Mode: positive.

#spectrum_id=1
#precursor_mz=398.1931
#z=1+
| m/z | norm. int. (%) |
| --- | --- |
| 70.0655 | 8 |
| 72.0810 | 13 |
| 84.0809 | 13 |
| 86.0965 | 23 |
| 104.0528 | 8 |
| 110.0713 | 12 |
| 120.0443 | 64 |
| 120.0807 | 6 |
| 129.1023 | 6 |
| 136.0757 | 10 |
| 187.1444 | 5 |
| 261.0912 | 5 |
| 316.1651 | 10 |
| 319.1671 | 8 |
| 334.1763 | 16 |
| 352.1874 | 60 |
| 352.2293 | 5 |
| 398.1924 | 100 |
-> Neutral losses: CH2O2 to 352.1874, CH2O2 + H2O to 334.1763. By mass alone: 86.0965 C5H12N+, 84.0809 C5H10N+, 72.0810 C4H10N+. Commonly read as 86.0965 (leucine or isoleucine immonium), 84.0809 (lysine or pipecolate immonium), though other structures fit. Tentative formulas, best first: C19H24N7O3+ (87% of fragment height); C18H28N3O7+ (79% of fragment height). Retention 2.1 min.

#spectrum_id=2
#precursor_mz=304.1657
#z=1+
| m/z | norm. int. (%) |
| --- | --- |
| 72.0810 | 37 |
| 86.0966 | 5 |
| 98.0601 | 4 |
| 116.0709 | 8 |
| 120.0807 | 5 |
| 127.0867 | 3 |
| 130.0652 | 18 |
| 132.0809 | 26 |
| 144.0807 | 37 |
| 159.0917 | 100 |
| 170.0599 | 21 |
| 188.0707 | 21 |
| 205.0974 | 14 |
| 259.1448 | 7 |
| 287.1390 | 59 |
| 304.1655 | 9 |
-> Neutral losses: NH3 to 287.1390. Peaks explained: 287.1390 C16H19N2O3+, 159.0917 C10H11N2+, 144.0807 C10H10N+, 72.0810 C4H10N+. [M+H]+ of C16H21N3O3; probably tryptophylvaline, CC(C)C(NC(=O)C(N)Cc1c[nH]c2ccccc12)C(=O)O or a near isomer. (p = 0.74). Retention 2.2 min.
Structure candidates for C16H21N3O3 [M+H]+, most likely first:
- tryptophylvaline, CC(C)C(NC(=O)C(N)Cc1c[nH]c2ccccc12)C(=O)O, p=0.74
- not listed, p=0.26

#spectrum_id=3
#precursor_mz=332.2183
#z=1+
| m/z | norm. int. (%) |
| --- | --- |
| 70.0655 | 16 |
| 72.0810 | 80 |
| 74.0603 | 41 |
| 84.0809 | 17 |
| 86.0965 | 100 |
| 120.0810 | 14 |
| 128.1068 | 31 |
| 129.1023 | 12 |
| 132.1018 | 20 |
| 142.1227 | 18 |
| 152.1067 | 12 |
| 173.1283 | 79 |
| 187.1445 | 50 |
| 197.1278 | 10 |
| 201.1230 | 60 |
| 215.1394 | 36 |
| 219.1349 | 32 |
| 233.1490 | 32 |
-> Likely formula C15H29N3O5 ([M+H]+, ion C15H30N3O5+). (p = 1.00). Retention 2.2 min.
Structure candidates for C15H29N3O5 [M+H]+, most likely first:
- Leu-Thr-Val, CC(C)CC(N)C(=O)NC(C(=O)NC(C(=O)O)C(C)C)C(C)O, p=0.07
- Val-Thr-Leu, CC(C)CC(NC(=O)C(NC(=O)C(N)C(C)C)C(C)O)C(=O)O, p=0.07
- not listed, p=0.86

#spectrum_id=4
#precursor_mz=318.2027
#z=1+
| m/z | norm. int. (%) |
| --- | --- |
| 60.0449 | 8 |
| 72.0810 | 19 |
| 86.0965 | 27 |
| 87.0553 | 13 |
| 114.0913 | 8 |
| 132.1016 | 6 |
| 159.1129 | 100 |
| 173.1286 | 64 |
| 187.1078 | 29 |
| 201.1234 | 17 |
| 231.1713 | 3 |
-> [M+H]+ of C14H27N3O5; a weak lead is Ser-Val-Leu, CC(C)CC(NC(=O)C(NC(=O)C(N)CO)C(C)C)C(=O)O or something close to it. Likely class: Carboxylic acids and derivatives. (p = 0.52). Retention 2.0 min.
Structure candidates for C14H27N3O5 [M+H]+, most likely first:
- Ser-Val-Ile, CCC(C)C(NC(=O)C(NC(=O)C(N)CO)C(C)C)C(=O)O, p=0.20
- Ser-Val-Leu, CC(C)CC(NC(=O)C(NC(=O)C(N)CO)C(C)C)C(=O)O, p=0.15
- Ser-Leu-Val, CC(C)CC(NC(=O)C(N)CO)C(=O)NC(C(=O)O)C(C)C, p=0.07
- not listed, p=0.58

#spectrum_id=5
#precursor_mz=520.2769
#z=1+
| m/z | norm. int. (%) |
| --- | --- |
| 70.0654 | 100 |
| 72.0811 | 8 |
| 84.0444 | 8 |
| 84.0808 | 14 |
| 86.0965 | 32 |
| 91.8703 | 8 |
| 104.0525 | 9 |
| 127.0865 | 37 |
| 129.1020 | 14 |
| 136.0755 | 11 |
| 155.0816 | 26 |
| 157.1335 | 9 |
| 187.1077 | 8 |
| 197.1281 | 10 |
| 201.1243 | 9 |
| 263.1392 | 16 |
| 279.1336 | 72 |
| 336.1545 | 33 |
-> Main product ions: 279.1336 C14H19N2O4+, 70.0654 C4H8N+. Ion formula probably C25H38N5O7+. (p = 0.89). Retention 2.4 min.

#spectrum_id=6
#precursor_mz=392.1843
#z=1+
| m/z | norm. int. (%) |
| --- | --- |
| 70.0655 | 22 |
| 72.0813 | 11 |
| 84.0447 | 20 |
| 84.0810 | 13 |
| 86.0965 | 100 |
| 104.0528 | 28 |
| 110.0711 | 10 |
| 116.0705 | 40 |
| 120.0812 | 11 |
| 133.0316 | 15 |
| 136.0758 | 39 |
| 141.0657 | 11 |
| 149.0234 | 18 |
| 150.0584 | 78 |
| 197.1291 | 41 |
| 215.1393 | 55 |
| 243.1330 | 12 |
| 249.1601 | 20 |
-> [M+H]+ of C16H29N3O6S; a weak lead is Glu-Leu-Met, CSCCC(NC(=O)C(CC(C)C)NC(=O)C(N)CCC(=O)O)C(=O)O or something close to it. (p = 0.52). Retention 2.1 min.
Structure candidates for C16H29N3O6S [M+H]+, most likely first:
- Glu-Leu-Met, CSCCC(NC(=O)C(CC(C)C)NC(=O)C(N)CCC(=O)O)C(=O)O, p=0.41
- not listed, p=0.59

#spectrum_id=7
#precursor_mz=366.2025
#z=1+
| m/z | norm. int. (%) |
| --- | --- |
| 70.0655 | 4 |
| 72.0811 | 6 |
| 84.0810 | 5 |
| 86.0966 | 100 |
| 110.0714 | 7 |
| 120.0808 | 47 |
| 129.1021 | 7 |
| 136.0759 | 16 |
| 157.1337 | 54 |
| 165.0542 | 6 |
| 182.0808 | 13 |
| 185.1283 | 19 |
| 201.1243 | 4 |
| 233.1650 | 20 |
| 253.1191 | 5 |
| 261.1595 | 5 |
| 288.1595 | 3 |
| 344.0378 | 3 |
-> [M+H]+ of C18H27N3O5; a weak lead is Ala-Ile-Tyr, CCC(C)C(NC(=O)C(C)N)C(=O)NC(Cc1ccc(O)cc1)C(=O)O or something close to it. (p = 0.52). Retention 2.0 min.
Structure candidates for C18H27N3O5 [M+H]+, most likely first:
- Ile-Ala-Tyr, CCC(C)C(N)C(=O)NC(C)C(=O)NC(Cc1ccc(O)cc1)C(=O)O, p=0.17
- Ala-Ile-Tyr, CCC(C)C(NC(=O)C(C)N)C(=O)NC(Cc1ccc(O)cc1)C(=O)O, p=0.10
- Leu-Ala-Tyr, CC(C)CC(N)C(=O)NC(C)C(=O)NC(Cc1ccc(O)cc1)C(=O)O, p=0.06
- not listed, p=0.67

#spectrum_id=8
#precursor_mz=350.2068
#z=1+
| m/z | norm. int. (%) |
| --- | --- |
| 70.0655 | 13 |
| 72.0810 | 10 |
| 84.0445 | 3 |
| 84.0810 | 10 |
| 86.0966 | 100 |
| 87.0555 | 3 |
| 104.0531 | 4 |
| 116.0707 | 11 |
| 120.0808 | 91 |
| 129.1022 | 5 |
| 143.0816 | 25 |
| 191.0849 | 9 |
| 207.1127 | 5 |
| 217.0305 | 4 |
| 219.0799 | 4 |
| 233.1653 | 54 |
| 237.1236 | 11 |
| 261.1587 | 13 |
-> Fragment formulas: 233.1653 C14H21N2O+, 120.0808 C8H10N+, 86.0966 C5H12N+. [M+H]+ of C18H27N3O4; a weak lead is Leu-Ala-Phe, CC(C)CC(N)C(=O)NC(C)C(=O)NC(Cc1ccccc1)C(=O)O or something close to it. Likely class: Polypeptides. (p = 0.52). Retention 2.3 min.

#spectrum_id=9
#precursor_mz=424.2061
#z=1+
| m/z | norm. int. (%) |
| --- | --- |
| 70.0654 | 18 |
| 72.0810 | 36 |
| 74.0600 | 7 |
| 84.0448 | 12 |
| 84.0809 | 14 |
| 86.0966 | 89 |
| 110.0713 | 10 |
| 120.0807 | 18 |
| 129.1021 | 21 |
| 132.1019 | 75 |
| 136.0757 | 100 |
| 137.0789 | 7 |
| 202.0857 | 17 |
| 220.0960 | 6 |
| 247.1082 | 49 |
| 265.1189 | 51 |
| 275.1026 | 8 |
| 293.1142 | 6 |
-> [M+H]+ of C20H29N3O7; a weak lead is Glu-Leu-Tyr, CC(C)CC(NC(=O)C(N)CCC(=O)O)C(=O)NC(Cc1ccc(O)cc1)C(=O)O or something close to it. (p = 0.52). Retention 2.3 min.

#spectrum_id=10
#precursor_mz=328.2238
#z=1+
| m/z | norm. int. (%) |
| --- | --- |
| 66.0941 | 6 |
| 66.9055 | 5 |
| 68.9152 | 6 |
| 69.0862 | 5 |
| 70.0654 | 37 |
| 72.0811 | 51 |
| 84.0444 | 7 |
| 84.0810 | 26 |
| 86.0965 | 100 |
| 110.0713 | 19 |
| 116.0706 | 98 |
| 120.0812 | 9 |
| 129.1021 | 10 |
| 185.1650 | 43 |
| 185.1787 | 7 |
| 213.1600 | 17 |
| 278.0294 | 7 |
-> Peaks explained: 116.0706 C5H10NO2+, 86.0965 C5H12N+, 72.0811 C4H10N+. [M+H]+ of C16H29N3O4; a weak lead is Leu-Val-Pro, CC(C)CC(N)C(=O)NC(C(=O)N1CCCC1C(=O)O)C(C)C or something close to it. (p = 0.52). Retention 2.1 min.
Structure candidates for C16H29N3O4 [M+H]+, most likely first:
- Ile-Val-Pro, CCC(C)C(N)C(=O)NC(C(=O)N1CCCC1C(=O)O)C(C)C, p=0.10
- Val-Ile-Pro, CCC(C)C(NC(=O)C(N)C(C)C)C(=O)N1CCCC1C(=O)O, p=0.08
- Leu-Val-Pro, CC(C)CC(N)C(=O)NC(C(=O)N1CCCC1C(=O)O)C(C)C, p=0.06
- Val-Leu-Pro, CC(C)CC(NC(=O)C(N)C(C)C)C(=O)N1CCCC1C(=O)O, p=0.04
- not listed, p=0.72

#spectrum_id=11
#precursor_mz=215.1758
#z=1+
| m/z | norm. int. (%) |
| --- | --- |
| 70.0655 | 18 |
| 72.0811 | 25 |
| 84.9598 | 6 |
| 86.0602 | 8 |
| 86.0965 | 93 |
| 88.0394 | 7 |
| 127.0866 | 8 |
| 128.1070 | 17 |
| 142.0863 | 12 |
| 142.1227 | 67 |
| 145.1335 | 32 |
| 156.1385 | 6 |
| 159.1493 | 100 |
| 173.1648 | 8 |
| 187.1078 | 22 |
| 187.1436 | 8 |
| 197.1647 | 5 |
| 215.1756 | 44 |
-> [M+H]+ of C11H22N2O2, probably N-[5-(propanoylamino)pentyl]propanamide, CCC(=O)NCCCCCNC(=O)CC. (p = 0.72). Retention 2.1 min.
Structure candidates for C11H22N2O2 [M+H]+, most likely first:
- N-[5-(propanoylamino)pentyl]propanamide, CCC(=O)NCCCCCNC(=O)CC, p=0.72
- not listed, p=0.28

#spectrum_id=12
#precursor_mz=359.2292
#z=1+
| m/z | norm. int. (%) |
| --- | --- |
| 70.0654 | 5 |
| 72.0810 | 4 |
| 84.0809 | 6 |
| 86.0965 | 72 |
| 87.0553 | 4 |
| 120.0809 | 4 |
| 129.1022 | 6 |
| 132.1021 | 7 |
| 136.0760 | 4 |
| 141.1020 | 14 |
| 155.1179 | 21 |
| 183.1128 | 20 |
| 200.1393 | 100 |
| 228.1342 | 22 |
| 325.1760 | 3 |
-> [M+H]+ of C16H30N4O5; a weak lead is Asn-Leu-Ile, CCC(C)C(NC(=O)C(CC(C)C)NC(=O)C(N)CC(N)=O)C(=O)O or something close to it. (p = 0.52). Retention 2.4 min.
Structure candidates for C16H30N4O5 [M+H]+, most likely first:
- Asn-Ile-Ile, CCC(C)C(NC(=O)C(NC(=O)C(N)CC(N)=O)C(C)CC)C(=O)O, p=0.10
- Asn-Ile-Leu, CCC(C)C(NC(=O)C(N)CC(N)=O)C(=O)NC(CC(C)C)C(=O)O, p=0.04
- Asn-Leu-Ile, CCC(C)C(NC(=O)C(CC(C)C)NC(=O)C(N)CC(N)=O)C(=O)O, p=0.04
- not listed, p=0.82

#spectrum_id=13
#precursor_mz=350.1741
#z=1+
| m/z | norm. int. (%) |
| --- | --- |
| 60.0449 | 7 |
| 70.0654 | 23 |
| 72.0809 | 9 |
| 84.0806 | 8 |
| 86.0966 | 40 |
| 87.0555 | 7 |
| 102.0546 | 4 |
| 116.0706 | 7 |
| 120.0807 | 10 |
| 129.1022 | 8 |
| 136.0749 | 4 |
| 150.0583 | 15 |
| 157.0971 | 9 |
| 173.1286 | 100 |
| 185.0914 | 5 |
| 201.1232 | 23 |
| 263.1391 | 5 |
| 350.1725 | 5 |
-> Fragments: 173.1286 C8H17N2O2+, 86.0966 C5H12N+. Likely formula C14H27N3O5S ([M+H]+, ion C14H28N3O5S+). (p = 0.99). Retention 2.1 min.
Structure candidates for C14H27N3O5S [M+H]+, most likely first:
- Ser-Ile-Met, CCC(C)C(NC(=O)C(N)CO)C(=O)NC(CCSC)C(=O)O, p=0.30
- Ser-Leu-Met, CSCCC(NC(=O)C(CC(C)C)NC(=O)C(N)CO)C(=O)O, p=0.16
- not listed, p=0.54

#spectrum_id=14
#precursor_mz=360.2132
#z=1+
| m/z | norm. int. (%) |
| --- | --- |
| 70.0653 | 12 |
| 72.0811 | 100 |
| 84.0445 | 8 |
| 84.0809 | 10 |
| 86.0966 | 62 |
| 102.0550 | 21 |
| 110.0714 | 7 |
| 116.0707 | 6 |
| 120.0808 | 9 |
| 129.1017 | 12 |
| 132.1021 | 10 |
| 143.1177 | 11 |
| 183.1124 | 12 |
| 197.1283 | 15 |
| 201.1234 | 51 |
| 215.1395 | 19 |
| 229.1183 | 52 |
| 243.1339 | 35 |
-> Likely formula C16H29N3O6 ([M+H]+, ion C16H30N3O6+). (p = 0.98). Retention 2.2 min.
Structure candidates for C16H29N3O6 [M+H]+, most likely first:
- Val-Glu-Ile, CCC(C)C(NC(=O)C(CCC(=O)O)NC(=O)C(N)C(C)C)C(=O)O, p=0.07
- Glu-Val-Ile, CCC(C)C(NC(=O)C(NC(=O)C(N)CCC(=O)O)C(C)C)C(=O)O, p=0.03
- not listed, p=0.90

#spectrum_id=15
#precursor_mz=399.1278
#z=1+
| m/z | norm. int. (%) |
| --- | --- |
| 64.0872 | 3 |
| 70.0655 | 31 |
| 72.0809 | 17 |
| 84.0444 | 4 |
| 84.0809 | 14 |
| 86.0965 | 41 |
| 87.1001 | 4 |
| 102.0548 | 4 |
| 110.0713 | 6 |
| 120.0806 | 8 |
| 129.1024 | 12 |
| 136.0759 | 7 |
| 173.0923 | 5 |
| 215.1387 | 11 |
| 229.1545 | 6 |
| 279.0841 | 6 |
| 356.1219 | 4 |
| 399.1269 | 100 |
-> Assigned ions: 86.0965 C5H12N+, 72.0809 C4H10N+, 70.0655 C4H8N+. [M+Na]+ of C17H20N4O6, probably Riboflavin, Cc1cc2nc3c(=O)[nH]c(=O)nc-3n(CC(O)C(O)C(O)CO)c2cc1C. (p = 0.80). Retention 2.4 min.
Structure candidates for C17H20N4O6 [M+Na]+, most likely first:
- Riboflavin, Cc1cc2nc3c(=O)[nH]c(=O)nc-3n(CC(O)C(O)C(O)CO)c2cc1C, p=0.80
- not listed, p=0.20

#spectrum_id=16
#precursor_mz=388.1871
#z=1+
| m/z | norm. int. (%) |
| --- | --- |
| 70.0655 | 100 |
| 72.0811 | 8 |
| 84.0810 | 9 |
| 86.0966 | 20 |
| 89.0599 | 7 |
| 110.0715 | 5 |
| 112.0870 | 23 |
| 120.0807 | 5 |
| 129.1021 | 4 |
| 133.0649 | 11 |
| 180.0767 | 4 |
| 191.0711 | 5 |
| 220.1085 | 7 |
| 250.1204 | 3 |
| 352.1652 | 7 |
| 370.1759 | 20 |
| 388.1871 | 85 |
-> Neutral losses: H2O to 370.1759. Tentative formulas, best first: C20H26N3O5+ (97% of fragment height). If right, neutral C20H25N3O5, [M+H]+. Assuming C20H26N3O5+: fragments: 370.1759 C20H24N3O4+, 112.0870 C5H10N3+, 86.0966 C5H12N+, 70.0655 C4H8N+. Retention 2.3 min.

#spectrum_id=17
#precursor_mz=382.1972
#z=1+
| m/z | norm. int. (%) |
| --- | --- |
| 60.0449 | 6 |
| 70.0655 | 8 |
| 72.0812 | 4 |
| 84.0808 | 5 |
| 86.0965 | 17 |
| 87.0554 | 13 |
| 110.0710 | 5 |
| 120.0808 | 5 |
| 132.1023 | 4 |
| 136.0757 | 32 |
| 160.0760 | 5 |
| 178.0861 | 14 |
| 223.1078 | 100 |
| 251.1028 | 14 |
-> [M+H]+ of C18H27N3O6; a weak lead is Ser-Tyr-Ile, CCC(C)C(NC(=O)C(Cc1ccc(O)cc1)NC(=O)C(N)CO)C(=O)O or something close to it. (p = 0.52). Retention 2.3 min.
Structure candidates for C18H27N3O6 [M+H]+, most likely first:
- Ser-Tyr-Ile, CCC(C)C(NC(=O)C(Cc1ccc(O)cc1)NC(=O)C(N)CO)C(=O)O, p=0.18
- Ser-Tyr-Leu, CC(C)CC(NC(=O)C(Cc1ccc(O)cc1)NC(=O)C(N)CO)C(=O)O, p=0.13
- not listed, p=0.69

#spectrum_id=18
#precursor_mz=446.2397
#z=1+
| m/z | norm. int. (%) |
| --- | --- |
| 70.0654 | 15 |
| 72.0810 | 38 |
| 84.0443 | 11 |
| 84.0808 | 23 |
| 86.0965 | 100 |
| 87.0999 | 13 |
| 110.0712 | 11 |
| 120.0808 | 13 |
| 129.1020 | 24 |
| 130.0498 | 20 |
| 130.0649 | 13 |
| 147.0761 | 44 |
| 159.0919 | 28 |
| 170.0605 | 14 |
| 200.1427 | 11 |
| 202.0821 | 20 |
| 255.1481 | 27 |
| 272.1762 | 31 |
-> [M+H]+ of C22H31N5O5; a weak lead is CC(C)CC(NC(=O)C(N)Cc1c[nH]c2ccccc12)C(=O)NC(CCC(N)=O)C(=O)O or something close to it. (p = 0.52). Retention 2.4 min.
Structure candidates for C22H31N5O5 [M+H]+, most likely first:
- CCC(C)C(NC(=O)C(N)Cc1c[nH]c2ccccc12)C(=O)NC(CCC(N)=O)C(=O)O, p=0.06
- CC(C)CC(NC(=O)C(N)Cc1c[nH]c2ccccc12)C(=O)NC(CCC(N)=O)C(=O)O, p=0.04
- not listed, p=0.90

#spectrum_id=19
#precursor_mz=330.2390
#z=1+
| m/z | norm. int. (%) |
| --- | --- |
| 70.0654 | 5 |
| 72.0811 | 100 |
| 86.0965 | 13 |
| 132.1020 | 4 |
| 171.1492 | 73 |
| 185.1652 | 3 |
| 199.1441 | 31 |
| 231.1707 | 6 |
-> Likely formula C16H31N3O4 ([M+H]+, ion C16H32N3O4+). (p = 0.99). Retention 2.4 min.
Structure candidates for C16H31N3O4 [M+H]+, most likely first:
- Val-Val-Leu, CC(C)CC(NC(=O)C(NC(=O)C(N)C(C)C)C(C)C)C(=O)O, p=0.29
- Val-Val-Ile, CCC(C)C(NC(=O)C(NC(=O)C(N)C(C)C)C(C)C)C(=O)O, p=0.18
- not listed, p=0.53

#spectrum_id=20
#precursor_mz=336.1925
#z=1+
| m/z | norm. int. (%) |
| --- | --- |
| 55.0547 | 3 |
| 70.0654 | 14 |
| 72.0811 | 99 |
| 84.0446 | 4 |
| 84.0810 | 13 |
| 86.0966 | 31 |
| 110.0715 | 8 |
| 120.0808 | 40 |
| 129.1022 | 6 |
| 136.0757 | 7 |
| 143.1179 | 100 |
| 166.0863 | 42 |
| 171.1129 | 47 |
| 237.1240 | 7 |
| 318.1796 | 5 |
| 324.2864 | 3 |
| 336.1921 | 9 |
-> [M+H]+ of C17H25N3O4; a weak lead is Ala-Val-Phe, CC(N)C(=O)NC(C(=O)NC(Cc1ccccc1)C(=O)O)C(C)C or something close to it. (p = 0.53). Retention 2.4 min.
Structure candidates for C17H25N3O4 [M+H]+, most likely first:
- Ala-Val-Phe, CC(N)C(=O)NC(C(=O)NC(Cc1ccccc1)C(=O)O)C(C)C, p=0.25
- Val-Ala-Phe, CC(NC(=O)C(N)C(C)C)C(=O)NC(Cc1ccccc1)C(=O)O, p=0.07
- not listed, p=0.68

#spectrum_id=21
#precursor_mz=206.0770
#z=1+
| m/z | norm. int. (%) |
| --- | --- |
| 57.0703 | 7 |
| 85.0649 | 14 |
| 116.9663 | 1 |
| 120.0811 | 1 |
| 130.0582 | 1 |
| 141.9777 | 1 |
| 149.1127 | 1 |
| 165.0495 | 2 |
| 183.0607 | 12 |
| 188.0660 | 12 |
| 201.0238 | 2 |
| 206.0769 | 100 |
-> Neutral losses: H2O to 188.0660. By mass alone: 85.0649 C5H9O+. Retention 2.3 min.

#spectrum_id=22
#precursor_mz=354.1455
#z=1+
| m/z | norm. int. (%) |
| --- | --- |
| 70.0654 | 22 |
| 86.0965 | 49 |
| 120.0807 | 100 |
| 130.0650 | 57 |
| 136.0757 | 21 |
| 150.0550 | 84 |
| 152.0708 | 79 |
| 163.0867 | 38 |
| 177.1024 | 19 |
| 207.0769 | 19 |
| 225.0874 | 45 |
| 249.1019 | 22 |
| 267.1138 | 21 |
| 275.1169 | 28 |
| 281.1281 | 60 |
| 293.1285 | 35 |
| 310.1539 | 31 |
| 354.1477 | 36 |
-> Peaks explained: 150.0550 C8H8NO2+, 120.0807 C8H10N+. Likely formula C19H19N3O4 ([M+H]+, ion C19H20N3O4+). (p = 0.84). Retention 2.4 min.
Structure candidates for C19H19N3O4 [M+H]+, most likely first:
- Cc1ncc(CO)c(C2NC(C(=O)O)Cc3c2[nH]c2ccccc32)c1O, p=0.46
- Cc1ncc(CO)c(C=NC(Cc2c[nH]c3ccccc23)C(=O)O)c1O, p=0.09
- O=C(O)C1=CC(=CC=NC(Cc2c[nH]c3ccccc23)C(=O)O)CCN1, p=0.03
- not listed, p=0.42

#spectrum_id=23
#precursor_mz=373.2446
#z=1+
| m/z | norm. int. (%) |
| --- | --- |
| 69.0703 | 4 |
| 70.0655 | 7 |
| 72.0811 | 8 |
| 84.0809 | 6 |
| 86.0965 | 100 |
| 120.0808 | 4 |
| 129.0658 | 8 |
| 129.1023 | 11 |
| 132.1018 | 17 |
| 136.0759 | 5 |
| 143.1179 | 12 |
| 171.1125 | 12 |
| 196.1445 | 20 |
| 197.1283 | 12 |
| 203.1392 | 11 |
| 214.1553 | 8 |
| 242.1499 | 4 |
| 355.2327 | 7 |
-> Assigned ions: 197.1283 C10H17N2O2+, 196.1445 C10H18N3O+, 171.1125 C8H15N2O2+, 143.1179 C7H15N2O+, 132.1018 C6H14NO2+, 86.0965 C5H12N+. [M+H]+ of C17H32N4O5; a weak lead is Gln-Leu-Ile, CCC(C)C(NC(=O)C(CC(C)C)NC(=O)C(N)CCC(N)=O)C(=O)O or something close to it. (p = 0.52). Retention 2.3 min.
Structure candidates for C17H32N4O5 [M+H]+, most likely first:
- Gln-Ile-Leu, CCC(C)C(NC(=O)C(N)CCC(N)=O)C(=O)NC(CC(C)C)C(=O)O, p=0.08
- Gln-Leu-Ile, CCC(C)C(NC(=O)C(CC(C)C)NC(=O)C(N)CCC(N)=O)C(=O)O, p=0.05
- Gln-Leu-Leu, CC(C)CC(NC(=O)C(CC(C)C)NC(=O)C(N)CCC(N)=O)C(=O)O, p=0.05
- not listed, p=0.82

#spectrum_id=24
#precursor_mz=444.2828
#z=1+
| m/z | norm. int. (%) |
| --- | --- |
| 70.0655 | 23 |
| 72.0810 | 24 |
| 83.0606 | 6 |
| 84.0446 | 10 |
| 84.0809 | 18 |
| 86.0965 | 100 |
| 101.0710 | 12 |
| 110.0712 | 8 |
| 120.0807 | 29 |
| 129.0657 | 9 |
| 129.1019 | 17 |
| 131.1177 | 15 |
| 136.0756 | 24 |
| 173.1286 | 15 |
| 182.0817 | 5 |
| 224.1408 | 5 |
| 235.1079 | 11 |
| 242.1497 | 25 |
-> Ion formula probably C20H38N5O6+. (p = 0.69). Retention 2.4 min.

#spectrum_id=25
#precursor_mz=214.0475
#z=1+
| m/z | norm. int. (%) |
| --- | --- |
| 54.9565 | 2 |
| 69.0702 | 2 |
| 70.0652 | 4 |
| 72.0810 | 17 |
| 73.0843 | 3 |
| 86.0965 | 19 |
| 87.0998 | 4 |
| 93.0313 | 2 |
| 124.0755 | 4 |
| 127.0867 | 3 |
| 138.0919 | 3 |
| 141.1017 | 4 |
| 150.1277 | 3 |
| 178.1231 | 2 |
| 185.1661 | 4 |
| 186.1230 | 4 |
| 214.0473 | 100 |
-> Ion formula probably C10H9NNaO3+. This spectrum alone may not be enough to confirm it. Retention 2.3 min.

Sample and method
Organism or sample type: Homo sapiens
Mass spectrometer: Q Exactive
Study design: Pilot metabolomics of people with rheumatoid arthritis on a diet intervention. Feces, blood plasma and blood serum were sampled before (day -14), at start (day 0) and after (day +14) the diet.
Treatment: Rox diet
Material: feces
Clinical group: rheumatoid arthritis
Time: 14 days before diet
Title: Pilot Data - Human Rheumatoid arthritis
Repository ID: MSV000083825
